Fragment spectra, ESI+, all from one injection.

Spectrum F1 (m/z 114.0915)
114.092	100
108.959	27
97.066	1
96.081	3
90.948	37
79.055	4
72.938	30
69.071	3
Neutral losses: H2O + NH3 to 79.055. Best ion formula, uncertain: C6H12NO+. RT 38.9 min.

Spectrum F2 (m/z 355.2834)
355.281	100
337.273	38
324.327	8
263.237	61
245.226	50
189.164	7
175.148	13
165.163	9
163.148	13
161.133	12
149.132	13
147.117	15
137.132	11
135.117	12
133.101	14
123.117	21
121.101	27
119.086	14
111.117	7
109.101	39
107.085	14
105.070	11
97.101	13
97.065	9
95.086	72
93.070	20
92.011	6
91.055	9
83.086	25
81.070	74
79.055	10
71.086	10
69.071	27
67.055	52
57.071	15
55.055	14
Small ions: 109.101 C8H13+, 95.086 C7H11+, 81.070 C6H9+. No confident formula. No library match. RT 38.9 min.

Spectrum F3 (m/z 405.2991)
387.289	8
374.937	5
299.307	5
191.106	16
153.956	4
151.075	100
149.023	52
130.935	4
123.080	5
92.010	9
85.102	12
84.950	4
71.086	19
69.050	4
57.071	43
Best ion formula, uncertain: C25H41O4+. Confidence 0.73. RT 38.8 min.
Chance of each structure for C25H40O4 [M+H]+: 11'-Carboxy-gamma-chromanol, Cc1c(O)cc2c(c1C)OC(C)(CCCC(C)CCCC(C)CCC(=O)O)CC2: 14%; something else: 86%

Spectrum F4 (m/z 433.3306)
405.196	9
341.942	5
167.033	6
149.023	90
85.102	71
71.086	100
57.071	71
Ion C27H45O4+, likely [M+H]+ of C27H44O4; structure open. Confidence 0.92. RT 38.8 min.
Chance of each structure for C27H44O4 [M+H]+: CC(C)CCCCCCCOC(=O)c1ccccc1C(=O)OCCCCCCC(C)C: 14%; 2-O-decyl 1-O-nonyl benzene-1,2-dicarboxylate, CCCCCCCCCCOC(=O)c1ccccc1C(=O)OCCCCCCCCC: 9%; something else: 77%

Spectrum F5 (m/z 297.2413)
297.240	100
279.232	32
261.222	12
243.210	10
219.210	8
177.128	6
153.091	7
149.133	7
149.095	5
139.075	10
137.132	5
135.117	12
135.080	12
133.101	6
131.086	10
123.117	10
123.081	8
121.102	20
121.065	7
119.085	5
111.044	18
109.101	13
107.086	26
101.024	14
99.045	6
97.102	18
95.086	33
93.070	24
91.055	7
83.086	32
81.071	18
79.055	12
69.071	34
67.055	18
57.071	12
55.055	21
Neutral losses: H2O to 279.232, 2 H2O to 261.222, 3 H2O to 243.210. Small ions: 107.086 C8H11+, 95.086 C7H11+, 83.086 C6H11+. No confident formula. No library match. RT 39.0 min.

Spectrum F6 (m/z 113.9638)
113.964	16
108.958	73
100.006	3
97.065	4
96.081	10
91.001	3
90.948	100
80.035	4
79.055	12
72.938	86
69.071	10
Reads as iron adduct ion (FeC2H4NO+). Confidence 0.97. RT 38.8 min.

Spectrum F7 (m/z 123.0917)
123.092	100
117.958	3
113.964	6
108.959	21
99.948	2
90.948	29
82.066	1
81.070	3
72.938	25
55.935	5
Likely inorganic or metal-containing ion. This scan alone may not settle the call. Confidence 0.78. RT 39.0 min.

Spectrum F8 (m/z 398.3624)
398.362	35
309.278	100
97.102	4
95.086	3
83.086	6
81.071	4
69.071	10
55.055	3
Best ion formula, uncertain: C24H48NO3+. This scan alone may not settle the call. RT 39.0 min.

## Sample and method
MS platform: Q Exactive
Study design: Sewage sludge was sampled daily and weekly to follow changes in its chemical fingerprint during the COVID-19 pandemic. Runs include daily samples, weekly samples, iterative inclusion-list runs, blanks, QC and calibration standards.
Material: sewage sludge
Method: iterative inclusion list acquisition
Study: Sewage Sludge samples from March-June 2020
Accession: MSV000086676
